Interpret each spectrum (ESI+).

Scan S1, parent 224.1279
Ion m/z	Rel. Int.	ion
196.1338	136	C11H18NO2+ (loss of CO)
179.1255	84
178.1233	999	C11H16NO+ (loss of CH2O2)
161.1207	99
150.1292	86
150.0943	72
135.1062	142
122.0977	73	C8H12N+
110.0977	227	C7H12N+
95.0732	71
Identity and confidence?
Tentative composition C12H18NO3+. The call may need more than this one scan. (p = 0.56). RT 265 s.

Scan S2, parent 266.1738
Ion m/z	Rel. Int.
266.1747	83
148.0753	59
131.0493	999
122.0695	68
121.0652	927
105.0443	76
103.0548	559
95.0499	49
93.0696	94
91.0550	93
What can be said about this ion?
Low-mass fragments fit 121.0652 C8H9O+, 103.0548 C8H7+, 93.0696 C7H9+. Ranked ion formulas (unconfirmed): C13H25NNaO3+ 0.09. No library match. RT 282 s.

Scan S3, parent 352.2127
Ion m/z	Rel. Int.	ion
307.2082	223
306.2075	999	C18H28NO3+ (loss of CH2O2)
195.1400	421
167.1439	186	C11H19O+
151.1489	171	C11H19+
149.1320	207	C11H17+
139.0753	113	C8H11O2+
116.0709	278	C5H10NO2+
109.1017	141	C8H13+
70.0663	207	C4H8N+
What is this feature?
Likely formula C19H29NO5 ([M+H]+, ion C19H30NO5+). Another ion of the same compound would help confirm this. (p = 0.83). RT 299 s.

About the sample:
Source given for the study: food metagenome
MS platform: maXis
Preparation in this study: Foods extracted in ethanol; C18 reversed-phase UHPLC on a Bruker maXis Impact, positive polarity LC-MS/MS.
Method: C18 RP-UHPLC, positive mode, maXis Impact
Material: food
Extract: ethanol
Dose: 1x dilution
Study: FOOD Project - Plate 1
Keywords: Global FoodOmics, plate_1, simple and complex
